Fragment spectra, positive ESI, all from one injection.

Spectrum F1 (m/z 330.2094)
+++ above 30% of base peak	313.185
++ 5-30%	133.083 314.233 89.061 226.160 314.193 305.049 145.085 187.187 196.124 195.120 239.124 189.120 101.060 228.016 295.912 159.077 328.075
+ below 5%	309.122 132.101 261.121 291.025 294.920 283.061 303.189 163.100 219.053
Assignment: Mass differences fit NH3 to 313.185. By mass alone: 89.061 C4H9O2+. Tentative formulas, best first: C17H32NO3S+ (52% of fragment height). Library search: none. RT 111 s.

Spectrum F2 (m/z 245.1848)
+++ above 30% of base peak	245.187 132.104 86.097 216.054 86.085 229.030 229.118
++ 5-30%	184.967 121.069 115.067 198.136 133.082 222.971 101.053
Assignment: The ion is C12H25N2O3+. A better scan would help confirm this. RT 143 s.

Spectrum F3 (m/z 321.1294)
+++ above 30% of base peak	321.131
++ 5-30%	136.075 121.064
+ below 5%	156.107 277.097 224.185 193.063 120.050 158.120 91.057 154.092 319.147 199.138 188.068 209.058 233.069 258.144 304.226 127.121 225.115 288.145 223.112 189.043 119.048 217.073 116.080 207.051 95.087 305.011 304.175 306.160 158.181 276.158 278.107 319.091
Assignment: By mass alone: 127.121 C7H15N2+, 116.080 C4H10N3O+. No formula scored well. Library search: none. RT 127 s.

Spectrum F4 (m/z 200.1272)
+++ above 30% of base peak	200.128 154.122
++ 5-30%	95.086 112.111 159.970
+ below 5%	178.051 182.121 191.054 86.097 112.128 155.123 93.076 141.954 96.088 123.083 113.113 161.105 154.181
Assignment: The ion is C10H18NO3+. A better scan would help confirm this. (p = 0.97). RT 122 s.
Annotated peaks: 86.097 C5H12N+; 95.086 C7H11+; 112.111 C7H14N+ loss of C3H4O3; 154.122 C9H16NO+ loss of CH2O2; 200.128 precursor

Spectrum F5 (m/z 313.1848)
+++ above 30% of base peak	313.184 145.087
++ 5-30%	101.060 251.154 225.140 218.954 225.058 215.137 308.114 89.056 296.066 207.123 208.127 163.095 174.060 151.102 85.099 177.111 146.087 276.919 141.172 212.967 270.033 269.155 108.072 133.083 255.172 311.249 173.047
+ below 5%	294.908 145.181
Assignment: Ion formula probably C13H29O8+. RT 111 s.

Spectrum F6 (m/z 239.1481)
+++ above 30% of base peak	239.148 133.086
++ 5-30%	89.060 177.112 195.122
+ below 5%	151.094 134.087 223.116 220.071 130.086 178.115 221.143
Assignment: [M+H]+ of C10H22O6, probably pentaethylene glycol, OCCOCCOCCOCCOCCO. (p = 0.88). RT 107 s.
Possible structures for C10H22O6 [M+H]+ (probability): 0.88 pentaethylene glycol, OCCOCCOCCOCCOCCO; 0.12 something else
Annotated peaks: 89.060 C4H9O2+ (piece *CCOCCO); 133.086 C6H13O3+ (piece *CCOCCOCCO); 177.112 C8H17O4+ (piece *CCOCCOCCOCCO); 195.122 C8H19O5+ loss of C2H4O; 239.148 precursor

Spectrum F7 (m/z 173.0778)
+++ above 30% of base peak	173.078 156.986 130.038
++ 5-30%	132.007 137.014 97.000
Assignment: Ion formula probably C6H14NaO4+. Another ion of the same compound would help confirm this. Much of the strong signal is not assigned to this ion. RT 115 s.

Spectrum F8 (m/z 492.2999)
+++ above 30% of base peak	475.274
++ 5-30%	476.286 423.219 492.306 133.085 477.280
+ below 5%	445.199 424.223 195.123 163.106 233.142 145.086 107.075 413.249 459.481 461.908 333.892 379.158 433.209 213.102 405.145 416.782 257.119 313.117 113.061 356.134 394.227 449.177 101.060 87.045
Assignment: Ion formula probably C20H46NO12+. (p = 0.68). RT 145 s.
Possible structures for C20H42O12 [M+NH4]+ (probability): 0.05 OCC(O)COCCOCCOCCOCCOCCOCCOCCOCC(O)CO (in silico); 0.03 OCCOCCOCCOCC(O)COCCOCC(O)COCCOCCOCCO (in silico); 0.03 OCCOCC(COCCOCCOCCOCC(COCCO)OCCO)OCCO (in silico); 0.89 something else
Annotated peaks: 133.085 C6H13O3+; 475.274 C20H43O12+ loss of NH3; 492.306 precursor

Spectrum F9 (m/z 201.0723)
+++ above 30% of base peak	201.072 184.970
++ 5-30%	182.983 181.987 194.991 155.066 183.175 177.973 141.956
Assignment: Reads as inorganic or metal-containing ion. A better scan would help confirm this. (p = 0.74). RT 112 s.

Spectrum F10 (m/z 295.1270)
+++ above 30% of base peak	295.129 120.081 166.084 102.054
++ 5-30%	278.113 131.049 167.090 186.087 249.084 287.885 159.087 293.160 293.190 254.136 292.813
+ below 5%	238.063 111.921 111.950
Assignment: Tentatively Glutamylphenylalanine, NC(CCC(=O)NC(Cc1ccccc1)C(=O)O)C(=O)O or a related isomer (C14H18N2O5, [M+H]+). (p = 0.60). RT 117 s.
Possible structures for C14H18N2O5 [M+H]+ (probability): 0.39 Glutamylphenylalanine, NC(CCC(=O)NC(Cc1ccccc1)C(=O)O)C(=O)O; 0.10 4-amino-4-[(1-carboxy-2-phenylethyl)carbamoyl]butanoic acid, NC(CCC(=O)O)C(=O)NC(Cc1ccccc1)C(=O)O; 0.04 CC(=O)NC(CO)C(=O)NC(Cc1ccccc1)C(=O)O; 0.03 COC(=O)C(CN)C(=O)NC(Cc1ccccc1)C(=O)O; 0.44 something else
Annotated peaks: 102.054 C4H8NO2+; 120.081 C8H10N+; 131.049 C9H7O+; 295.129 precursor

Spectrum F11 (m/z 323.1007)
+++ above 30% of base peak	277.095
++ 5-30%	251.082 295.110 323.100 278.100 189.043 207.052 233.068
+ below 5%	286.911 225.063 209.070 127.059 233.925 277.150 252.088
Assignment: Mass differences fit CH2O2 to 277.095. Tentative formulas, best first: C16H16N2NaO4+ (73% of fragment height). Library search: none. RT 109 s.

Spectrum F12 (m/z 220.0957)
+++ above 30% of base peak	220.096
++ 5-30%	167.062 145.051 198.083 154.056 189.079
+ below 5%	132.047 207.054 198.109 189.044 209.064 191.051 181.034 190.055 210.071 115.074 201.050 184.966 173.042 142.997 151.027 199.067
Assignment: Ion formula probably C12H14NO3+. A better scan would help confirm this. RT 144 s.

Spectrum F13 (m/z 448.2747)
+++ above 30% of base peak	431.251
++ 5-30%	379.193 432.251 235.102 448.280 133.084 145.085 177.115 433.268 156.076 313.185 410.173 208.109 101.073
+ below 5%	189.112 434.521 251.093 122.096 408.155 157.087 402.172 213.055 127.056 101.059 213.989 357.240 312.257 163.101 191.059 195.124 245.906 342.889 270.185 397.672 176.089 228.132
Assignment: Mass differences fit NH3 to 431.251. Tentative formulas, best first: C22H42NO6S+ (70% of fragment height). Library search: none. RT 136 s.

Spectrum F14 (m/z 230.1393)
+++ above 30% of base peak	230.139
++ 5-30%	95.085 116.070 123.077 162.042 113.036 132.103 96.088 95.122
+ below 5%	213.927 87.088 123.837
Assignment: Ion formula probably C11H20NO4+. (p = 0.53). RT 106 s.
Annotated peaks: 95.085 C7H11+; 116.070 C5H10NO2+; 132.103 C6H14NO2+ loss of C5H6O2; 230.139 precursor

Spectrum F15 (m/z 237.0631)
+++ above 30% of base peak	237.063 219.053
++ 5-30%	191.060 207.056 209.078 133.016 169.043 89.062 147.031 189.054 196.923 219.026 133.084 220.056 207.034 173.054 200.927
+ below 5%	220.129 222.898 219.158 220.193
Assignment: Ion formula probably C14H9N2O2+. A better scan would help confirm this. RT 115 s.

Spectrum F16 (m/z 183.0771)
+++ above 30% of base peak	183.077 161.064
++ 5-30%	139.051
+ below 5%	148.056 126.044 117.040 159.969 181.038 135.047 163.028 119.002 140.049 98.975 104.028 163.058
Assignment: Reads as inorganic or metal-containing ion. A better scan would help confirm this. (p = 0.63). RT 137 s.

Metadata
Organism: Homo sapiens
Mass spectrometer: maXis
Method: C18 reverse phase, ESI positive, maXis
Clinical group: healthy
Material: facial skin swab
Extract: ethanol-water 1:1
Data set: Shiseido skin samples
